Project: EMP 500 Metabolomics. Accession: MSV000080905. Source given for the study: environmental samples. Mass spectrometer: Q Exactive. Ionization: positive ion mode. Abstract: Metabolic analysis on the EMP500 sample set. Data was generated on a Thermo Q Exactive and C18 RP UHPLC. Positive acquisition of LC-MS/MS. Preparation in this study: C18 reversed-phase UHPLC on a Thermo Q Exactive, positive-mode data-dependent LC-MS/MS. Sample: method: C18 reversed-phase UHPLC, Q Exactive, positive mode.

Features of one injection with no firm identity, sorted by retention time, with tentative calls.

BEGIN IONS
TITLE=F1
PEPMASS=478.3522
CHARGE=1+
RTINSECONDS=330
419.292 999
205.195 528 C15H25+
383.293 405 C26H39O2+ (C2H9NO3 lost)
177.164 269 C13H21+
95.085 252 C7H11+
109.101 233 C8H13+
149.132 202 C11H17+
341.284 181 C24H37O+
107.085 171 C8H11+
259.242 166 C19H31+
163.148 161 C12H19+
121.101 134 C9H13+
123.117 125 C9H15+
81.070 120 C6H9+
END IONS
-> Likely formula C28H44O5 ([M+NH4]+, ion C28H48NO5+).

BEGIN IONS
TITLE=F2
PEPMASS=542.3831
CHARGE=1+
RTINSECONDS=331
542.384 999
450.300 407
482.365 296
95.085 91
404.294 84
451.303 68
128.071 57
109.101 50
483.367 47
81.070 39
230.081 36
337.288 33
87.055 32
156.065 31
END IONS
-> The ion is C33H52NO5+. Another ion of the same compound would help confirm this.

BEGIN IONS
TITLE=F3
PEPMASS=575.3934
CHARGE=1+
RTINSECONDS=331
379.299 999 C27H39O+
397.310 459 C27H41O2+
95.085 255 C7H11+
127.075 224 C7H11O2+
177.164 219 C13H21+
109.101 214 C8H13+
227.143 161 C16H19O+
205.195 150 C15H25+
173.096 141 C12H13O+
337.288 135 C25H37+
163.148 134 C12H19+
380.303 131
81.070 129 C6H9+
159.117 115 C12H15+
END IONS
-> Likely formula C34H54O7 ([M+H]+, ion C34H55O7+).

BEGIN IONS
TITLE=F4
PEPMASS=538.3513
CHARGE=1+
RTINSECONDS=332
538.351 999 C26H53NO8P+ precursor
497.323 567 C24H50O8P+ (C2H3N lost)
282.278 281 C18H36NO+
437.302 220 C22H46O6P+
281.295 89
393.313 76 C21H46O4P+
283.282 74
479.313 73 C24H48O7P+ (C2H5NO lost)
498.327 72
299.305 62
478.327 60 C24H49NO6P+ (C2H4O2 lost)
446.304 38 C23H45NO5P+ (C3H8O3 lost)
109.101 25 C8H13+
END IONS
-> Best ion formula, uncertain: C26H53NO8P+. The call may need more than this one scan.

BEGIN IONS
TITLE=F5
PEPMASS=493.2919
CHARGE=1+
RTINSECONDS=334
493.289 999 C29H42NaO5+ precursor
205.195 230 C15H25+
389.306 229 C25H41O3+
433.269 177 C27H38NaO3+ (C2H4O2 lost)
95.085 136 C7H11+
397.309 129
271.241 126 C20H31+
177.164 125 C13H21+
147.117 118 C11H15+
109.101 113 C8H13+
222.148 84
363.170 84
315.267 79
123.116 79 C9H15+
END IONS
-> Best ion formula, uncertain: C29H42NaO5+.

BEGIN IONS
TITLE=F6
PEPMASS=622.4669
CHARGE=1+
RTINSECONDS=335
369.315 999 C26H41O+
351.305 138
370.318 123
231.174 90 C16H23O+
80.948 75
177.164 75 C13H21+
95.085 73 C7H11+
165.127 53 C11H17O+
99.080 53 C6H11O+
309.257 52 C23H33+
109.101 51 C8H13+
217.159 50 C15H21O+
121.101 48 C9H13+
173.132 43 C13H17+
END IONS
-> Likely formula C36H60O7 ([M+NH4]+, ion C36H64NO7+).

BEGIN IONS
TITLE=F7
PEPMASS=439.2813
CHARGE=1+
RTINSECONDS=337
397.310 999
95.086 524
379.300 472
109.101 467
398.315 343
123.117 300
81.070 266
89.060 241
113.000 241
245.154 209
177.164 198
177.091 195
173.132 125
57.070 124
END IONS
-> Fragments with one fitting formula: 173.132 C13H17+, 123.117 C9H15+, 109.101 C8H13+, 95.086 C7H11+, 89.060 C4H9O2+, 81.070 C6H9+, 57.070 C4H9+. Possible markers: 89.060 (polyethylene glycol unit). Formula: undetermined. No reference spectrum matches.

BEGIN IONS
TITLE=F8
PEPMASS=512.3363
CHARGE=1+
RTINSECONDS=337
452.316 999 C29H42NO3+ (C2H4O2 lost)
453.319 173
232.097 160 C13H14NO3+
95.086 96 C7H11+
246.112 87 C14H16NO3+
186.091 85 C12H12NO+
109.101 68 C8H13+
424.321 65 C28H42NO2+ (C3H4O3 lost)
300.159 62 C18H22NO3+
314.174 45 C19H24NO3+
123.117 42 C9H15+
81.070 42 C6H9+
END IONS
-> Likely formula C31H45NO5 ([M+H]+, ion C31H46NO5+).

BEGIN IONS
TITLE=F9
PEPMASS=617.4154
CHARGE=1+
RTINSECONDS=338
101.071 999 C4H9N2O+
59.061 360 C2H7N2+
60.045 109 C2H6NO+
END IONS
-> Best ion formula, uncertain: C35H57N2O7+.

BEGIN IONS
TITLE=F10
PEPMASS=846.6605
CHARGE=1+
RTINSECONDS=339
397.310 999 C27H41O2+
219.211 216 C16H27+
415.320 199 C27H43O3+
205.195 151 C15H25+
191.107 148 C12H15O2+
398.313 135
233.153 108 C15H21O2+
219.138 101 C14H19O2+
109.101 95 C8H13+
247.169 85 C16H23O2+
179.107 78 C11H15O2+
273.185 73 C18H25O2+
95.086 69 C7H11+
259.169 67 C17H23O2+
END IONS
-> Likely formula C27H42O3 ([2M+NH4]+, ion C54H88NO6+). Another ion of the same compound would help confirm this.

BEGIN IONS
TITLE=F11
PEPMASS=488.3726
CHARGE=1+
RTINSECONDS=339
488.374 999 C30H50NO4+ precursor
383.295 888 C26H39O2+
411.329 498
95.086 303 C7H11+
393.317 281 C28H41O+ (C2H9NO3 lost)
205.195 280 C15H25+
109.101 266 C8H13+
177.164 224 C13H21+
191.179 215 C14H23+
123.117 208 C9H15+
159.081 180 C11H11O+
384.297 170
73.029 162 C3H5O2+
191.107 150 C12H15O2+
END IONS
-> Best ion formula, uncertain: C30H50NO4+.

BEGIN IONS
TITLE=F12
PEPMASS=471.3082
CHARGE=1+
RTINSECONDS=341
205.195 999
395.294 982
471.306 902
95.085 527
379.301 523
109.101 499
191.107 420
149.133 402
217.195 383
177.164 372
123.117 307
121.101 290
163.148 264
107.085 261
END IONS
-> Fragments with one fitting formula: 163.148 C12H19+, 149.133 C11H17+, 123.117 C9H15+, 121.101 C9H13+, 109.101 C8H13+, 107.085 C8H11+, 95.085 C7H11+. Candidate ion formulas, none certain: C29H43O5+ 0.30. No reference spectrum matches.

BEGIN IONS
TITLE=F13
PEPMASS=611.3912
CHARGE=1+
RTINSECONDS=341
611.392 999 C35H56NaO7+ precursor
493.330 108
479.312 65 C29H44NaO4+
89.060 47
154.097 28
73.029 24 C3H5O2+
419.292 22 C27H40NaO2+
141.052 20 C5H10NaO3+
95.085 19 C7H11+
133.086 19
155.069 18 C6H12NaO3+
494.329 18
83.085 15 C6H11+
80.948 15
END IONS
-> Best ion formula, uncertain: C35H56NaO7+.
Ranked candidates for C35H56O7 [M+Na]+: CC(C)=CC1CC(C2CC=C3C2(C)CCC2C(C)(CCC(=O)O)C(C(C)(C)O)CC(OC(=O)C(O)C(C)C)C32C)CO1: 0.17; CC=C(C)C(=O)OC1CCC2(C)C(CC(O)C3(C)C2CCC24CC23CCC4C2CC(C(O)C(C)(C)O)OC2O)C1(C)C: 0.04; not listed: 0.79

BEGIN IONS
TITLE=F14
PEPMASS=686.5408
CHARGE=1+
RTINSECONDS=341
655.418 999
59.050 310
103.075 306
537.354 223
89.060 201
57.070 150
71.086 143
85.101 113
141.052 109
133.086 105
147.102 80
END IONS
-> Best ion formula, uncertain: C35H76NO11+. Some main peaks are unassigned, so the spectrum may be mixed.

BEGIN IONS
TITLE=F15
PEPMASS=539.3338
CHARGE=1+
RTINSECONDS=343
539.334 999 C31H48NaO6+ precursor
479.313 330 C29H44NaO4+ (C2H4O2 lost)
480.315 51
447.288 41
101.071 26
283.283 23
393.280 13 C27H37O2+
END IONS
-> [M+Na]+ of C31H48O6; best candidate, uncertain: Fusidic acid, CC(=O)OC1CC2(C)C(CC(O)C3C4(C)CCC(O)C(C)C4CCC32C)C1=C(CCC=C(C)C)C(=O)O.
Ranked candidates for C31H48O6 [M+Na]+: Fusidic acid, CC(=O)OC1CC2(C)C(CC(O)C3C4(C)CCC(O)C(C)C4CCC32C)C1=C(CCC=C(C)C)C(=O)O: 0.67; not listed: 0.33
